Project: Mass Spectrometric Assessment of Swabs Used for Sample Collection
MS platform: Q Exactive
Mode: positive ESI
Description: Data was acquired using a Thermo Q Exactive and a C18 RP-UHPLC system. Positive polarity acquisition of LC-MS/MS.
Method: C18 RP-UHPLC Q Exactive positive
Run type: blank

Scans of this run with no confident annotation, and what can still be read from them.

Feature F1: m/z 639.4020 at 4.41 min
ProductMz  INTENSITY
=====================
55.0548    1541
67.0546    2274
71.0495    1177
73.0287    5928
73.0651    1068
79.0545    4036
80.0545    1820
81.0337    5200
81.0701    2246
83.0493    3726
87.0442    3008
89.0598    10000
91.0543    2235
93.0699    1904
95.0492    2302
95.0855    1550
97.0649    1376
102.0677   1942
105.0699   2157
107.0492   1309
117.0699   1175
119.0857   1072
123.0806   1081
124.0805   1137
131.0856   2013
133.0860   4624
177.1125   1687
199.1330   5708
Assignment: By mass alone: 89.0598 C4H9O2+, 79.0545 C6H7+, 73.0287 C3H5O2+. Candidate ion formulas, none certain: C35H60O8P+, score 0.26. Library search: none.

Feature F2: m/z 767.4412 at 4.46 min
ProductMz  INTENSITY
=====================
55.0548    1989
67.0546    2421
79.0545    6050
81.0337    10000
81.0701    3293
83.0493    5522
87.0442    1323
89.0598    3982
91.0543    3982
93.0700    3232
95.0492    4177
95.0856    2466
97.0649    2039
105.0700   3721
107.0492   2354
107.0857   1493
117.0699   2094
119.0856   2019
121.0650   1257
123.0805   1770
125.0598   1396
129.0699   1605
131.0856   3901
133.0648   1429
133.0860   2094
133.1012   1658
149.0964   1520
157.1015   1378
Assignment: By mass alone: 91.0543 C7H7+, 89.0598 C4H9O2+, 79.0545 C6H7+. No formula scored well. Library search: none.

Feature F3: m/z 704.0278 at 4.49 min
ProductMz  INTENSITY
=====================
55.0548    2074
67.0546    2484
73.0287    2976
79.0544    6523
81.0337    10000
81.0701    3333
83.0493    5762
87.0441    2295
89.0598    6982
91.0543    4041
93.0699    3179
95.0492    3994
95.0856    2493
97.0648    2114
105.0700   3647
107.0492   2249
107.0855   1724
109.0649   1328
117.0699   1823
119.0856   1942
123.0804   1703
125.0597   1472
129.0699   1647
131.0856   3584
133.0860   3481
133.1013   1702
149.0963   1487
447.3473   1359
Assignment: By mass alone: 91.0543 C7H7+, 89.0598 C4H9O2+, 79.0544 C6H7+. No formula scored well. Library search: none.

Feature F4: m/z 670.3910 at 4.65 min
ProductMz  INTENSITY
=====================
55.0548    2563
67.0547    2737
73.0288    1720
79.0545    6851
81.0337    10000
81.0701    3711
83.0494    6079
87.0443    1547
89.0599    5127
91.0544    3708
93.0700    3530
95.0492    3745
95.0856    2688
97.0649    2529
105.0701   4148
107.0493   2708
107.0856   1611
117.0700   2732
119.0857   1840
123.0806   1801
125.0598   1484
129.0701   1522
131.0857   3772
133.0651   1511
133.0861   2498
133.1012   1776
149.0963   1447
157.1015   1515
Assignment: By mass alone: 89.0599 C4H9O2+, 81.0337 C5H5O+, 79.0545 C6H7+. No formula scored well. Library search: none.

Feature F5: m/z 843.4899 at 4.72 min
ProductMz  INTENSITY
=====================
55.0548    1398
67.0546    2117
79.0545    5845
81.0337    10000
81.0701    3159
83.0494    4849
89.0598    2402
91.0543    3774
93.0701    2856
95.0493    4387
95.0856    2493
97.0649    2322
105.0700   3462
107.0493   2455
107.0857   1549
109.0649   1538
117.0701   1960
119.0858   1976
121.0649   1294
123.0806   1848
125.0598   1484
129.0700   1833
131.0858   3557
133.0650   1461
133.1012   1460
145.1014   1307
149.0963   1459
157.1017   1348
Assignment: By mass alone: 91.0543 C7H7+, 81.0337 C5H5O+, 79.0545 C6H7+. No formula scored well. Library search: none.

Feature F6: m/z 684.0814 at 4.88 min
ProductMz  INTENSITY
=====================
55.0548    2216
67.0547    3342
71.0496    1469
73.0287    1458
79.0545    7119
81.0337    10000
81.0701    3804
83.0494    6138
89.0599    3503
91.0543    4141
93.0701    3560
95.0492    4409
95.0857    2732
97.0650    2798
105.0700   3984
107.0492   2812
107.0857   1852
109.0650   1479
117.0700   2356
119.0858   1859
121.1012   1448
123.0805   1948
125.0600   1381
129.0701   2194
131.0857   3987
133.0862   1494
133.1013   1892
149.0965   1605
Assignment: By mass alone: 91.0543 C7H7+, 83.0494 C5H7O+, 79.0545 C6H7+. Candidate ion formulas, none certain: C30H22NO18+, score 0.28. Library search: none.

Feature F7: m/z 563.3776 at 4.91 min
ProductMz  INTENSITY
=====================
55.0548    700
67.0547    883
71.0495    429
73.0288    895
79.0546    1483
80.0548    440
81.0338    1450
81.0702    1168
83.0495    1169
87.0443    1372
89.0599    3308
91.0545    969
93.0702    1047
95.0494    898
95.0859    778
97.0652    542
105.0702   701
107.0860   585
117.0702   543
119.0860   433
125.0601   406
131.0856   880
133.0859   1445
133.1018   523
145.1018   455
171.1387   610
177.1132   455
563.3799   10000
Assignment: [M+Na]+ of C27H56O10, probably PPG (9), CC(O)COC(C)COC(C)COC(C)COC(C)COC(C)COC(C)COC(C)COC(C)CO. Likely class: Organooxygen compounds. Another ion of the same compound would help confirm this. Estimated probability 0.80.

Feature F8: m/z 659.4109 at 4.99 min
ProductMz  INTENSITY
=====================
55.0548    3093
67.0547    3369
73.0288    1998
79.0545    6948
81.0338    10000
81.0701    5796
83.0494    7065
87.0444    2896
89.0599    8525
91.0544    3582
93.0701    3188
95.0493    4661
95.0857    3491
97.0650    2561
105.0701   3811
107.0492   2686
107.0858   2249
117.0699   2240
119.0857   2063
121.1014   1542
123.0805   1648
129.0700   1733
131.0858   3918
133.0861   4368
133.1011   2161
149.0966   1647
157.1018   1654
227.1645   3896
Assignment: By mass alone: 89.0599 C4H9O2+, 81.0338 C5H5O+, 79.0545 C6H7+. Candidate ion formulas, none certain: C38H59O9+, score 0.11. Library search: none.

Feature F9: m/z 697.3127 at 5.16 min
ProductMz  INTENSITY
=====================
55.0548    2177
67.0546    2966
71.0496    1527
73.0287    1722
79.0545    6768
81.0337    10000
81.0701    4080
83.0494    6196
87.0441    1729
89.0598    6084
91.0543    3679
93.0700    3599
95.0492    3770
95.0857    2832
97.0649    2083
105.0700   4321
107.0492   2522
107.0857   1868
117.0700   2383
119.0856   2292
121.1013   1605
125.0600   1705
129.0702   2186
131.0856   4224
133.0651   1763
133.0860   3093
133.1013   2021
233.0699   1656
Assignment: By mass alone: 89.0598 C4H9O2+, 81.0337 C5H5O+, 79.0545 C6H7+. Candidate ion formulas, none certain: C27H53O20+, score 0.88. The first would be C27H52O20 as [M+H]+. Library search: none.

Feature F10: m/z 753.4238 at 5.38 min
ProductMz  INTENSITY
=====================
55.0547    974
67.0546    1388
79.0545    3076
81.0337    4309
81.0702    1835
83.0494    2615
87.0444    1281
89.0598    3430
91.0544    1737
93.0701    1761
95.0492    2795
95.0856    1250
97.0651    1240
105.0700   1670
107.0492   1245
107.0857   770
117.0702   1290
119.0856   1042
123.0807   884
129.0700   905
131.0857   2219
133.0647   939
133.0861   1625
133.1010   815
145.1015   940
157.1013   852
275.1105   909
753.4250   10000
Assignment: Ion C34H66NaO16+, likely [M+Na]+ of C34H66O16; structure open. Likely class: Carboxylic acids and derivatives. Another ion of the same compound would help confirm this. Estimated probability 0.89.

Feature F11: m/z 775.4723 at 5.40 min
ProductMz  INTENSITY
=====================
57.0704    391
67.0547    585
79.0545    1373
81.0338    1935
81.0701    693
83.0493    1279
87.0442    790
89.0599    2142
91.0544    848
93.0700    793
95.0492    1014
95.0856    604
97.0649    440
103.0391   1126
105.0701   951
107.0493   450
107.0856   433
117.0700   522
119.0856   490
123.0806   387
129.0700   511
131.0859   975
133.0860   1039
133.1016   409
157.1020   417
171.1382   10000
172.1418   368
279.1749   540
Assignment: Ion formula probably C36H71O17+. Another ion of the same compound would help confirm this. Estimated probability 0.84.

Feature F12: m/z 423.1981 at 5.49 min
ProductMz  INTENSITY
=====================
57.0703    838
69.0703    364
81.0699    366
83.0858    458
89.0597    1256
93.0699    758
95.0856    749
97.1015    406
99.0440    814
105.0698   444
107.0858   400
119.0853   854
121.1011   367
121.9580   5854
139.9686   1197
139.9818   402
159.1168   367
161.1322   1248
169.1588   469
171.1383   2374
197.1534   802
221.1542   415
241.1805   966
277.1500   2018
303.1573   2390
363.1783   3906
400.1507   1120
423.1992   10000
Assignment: Mass differences fit C2H4O2 to 363.1783. Fragments: 363.1783 C18H28NaO6+, 303.1573 C16H24NaO4+. Ion C20H32NaO8+, likely [M+Na]+ of C20H32O8; structure open. Estimated probability 0.96.

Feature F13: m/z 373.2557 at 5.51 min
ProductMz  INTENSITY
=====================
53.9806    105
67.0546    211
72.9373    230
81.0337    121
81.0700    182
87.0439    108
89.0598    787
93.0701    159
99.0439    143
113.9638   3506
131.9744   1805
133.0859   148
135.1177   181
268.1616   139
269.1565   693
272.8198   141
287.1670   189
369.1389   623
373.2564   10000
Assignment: By mass alone: 89.0598 C4H9O2+, 81.0700 C6H9+, 67.0546 C5H7+. No formula scored well. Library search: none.

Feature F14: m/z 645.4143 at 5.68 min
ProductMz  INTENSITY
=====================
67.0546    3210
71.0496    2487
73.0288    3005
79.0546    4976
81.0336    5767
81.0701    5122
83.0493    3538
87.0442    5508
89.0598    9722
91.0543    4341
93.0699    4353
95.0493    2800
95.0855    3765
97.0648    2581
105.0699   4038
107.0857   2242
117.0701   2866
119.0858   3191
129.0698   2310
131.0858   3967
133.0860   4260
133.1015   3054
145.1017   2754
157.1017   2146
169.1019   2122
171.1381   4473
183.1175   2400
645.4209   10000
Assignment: By mass alone: 89.0598 C4H9O2+, 87.0442 C4H7O2+, 81.0701 C6H9+. No formula scored well. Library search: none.

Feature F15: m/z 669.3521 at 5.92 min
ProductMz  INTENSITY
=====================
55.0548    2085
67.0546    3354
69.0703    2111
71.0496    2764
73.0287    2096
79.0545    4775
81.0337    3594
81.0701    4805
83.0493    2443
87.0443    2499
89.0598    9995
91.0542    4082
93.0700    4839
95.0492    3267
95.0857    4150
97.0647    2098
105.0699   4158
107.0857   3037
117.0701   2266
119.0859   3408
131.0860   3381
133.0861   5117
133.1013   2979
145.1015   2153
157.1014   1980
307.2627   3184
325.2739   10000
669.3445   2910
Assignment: By mass alone: 93.0700 C7H9+, 89.0598 C4H9O2+, 81.0701 C6H9+. Candidate ion formulas, none certain: C27H57O18+, score 0.09. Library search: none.

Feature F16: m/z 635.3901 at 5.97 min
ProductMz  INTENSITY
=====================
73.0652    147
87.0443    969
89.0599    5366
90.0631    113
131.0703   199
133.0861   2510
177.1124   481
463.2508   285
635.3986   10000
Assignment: By mass alone: 89.0599 C4H9O2+, 87.0443 C4H7O2+. Candidate ion formulas, none certain: C34H55N2O9+, score 0.16. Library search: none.

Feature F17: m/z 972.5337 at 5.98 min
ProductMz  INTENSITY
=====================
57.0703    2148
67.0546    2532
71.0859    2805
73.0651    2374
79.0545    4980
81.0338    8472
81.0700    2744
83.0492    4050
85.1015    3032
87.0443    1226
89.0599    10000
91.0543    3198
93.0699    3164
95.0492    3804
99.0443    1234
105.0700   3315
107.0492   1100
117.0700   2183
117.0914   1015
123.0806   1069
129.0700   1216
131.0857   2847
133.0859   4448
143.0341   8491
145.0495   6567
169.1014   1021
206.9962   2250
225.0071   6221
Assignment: By mass alone: 89.0599 C4H9O2+, 81.0338 C5H5O+, 79.0545 C6H7+. No formula scored well. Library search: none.

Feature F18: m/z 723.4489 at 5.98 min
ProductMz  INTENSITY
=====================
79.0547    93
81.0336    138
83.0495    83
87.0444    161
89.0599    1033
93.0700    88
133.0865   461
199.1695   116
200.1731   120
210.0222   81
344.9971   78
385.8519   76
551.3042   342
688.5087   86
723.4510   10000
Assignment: Tentatively CCCCCCCCCC(=O)OCCOCCOCCOCCOCCOCCOCCOCCOCCOCCOCCOCCO (C34H68O14, [M+Na]+). Another ion of the same compound would help confirm this. Estimated probability 0.69.

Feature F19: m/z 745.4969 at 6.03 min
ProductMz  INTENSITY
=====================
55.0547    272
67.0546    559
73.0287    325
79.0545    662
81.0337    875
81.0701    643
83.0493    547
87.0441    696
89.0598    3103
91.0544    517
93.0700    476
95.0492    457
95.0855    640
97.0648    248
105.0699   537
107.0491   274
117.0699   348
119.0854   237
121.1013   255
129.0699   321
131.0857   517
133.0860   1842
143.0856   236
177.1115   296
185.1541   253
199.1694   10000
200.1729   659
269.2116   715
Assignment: [M+H]+ of C36H72O15; a weak lead is CCCCCCCCCC(=O)OCCOCCOCCOCCOCCOCCOCCOCCOCCOCCOCCOCCOCCO or something close to it. Estimated probability 0.50.
Structure candidates for C36H72O15 [M+H]+, most likely first: CCCCCCCCCC(=O)OCCOCCOCCOCCOCCOCCOCCOCCOCCOCCOCCOCCOCCO 26% | something else 74%
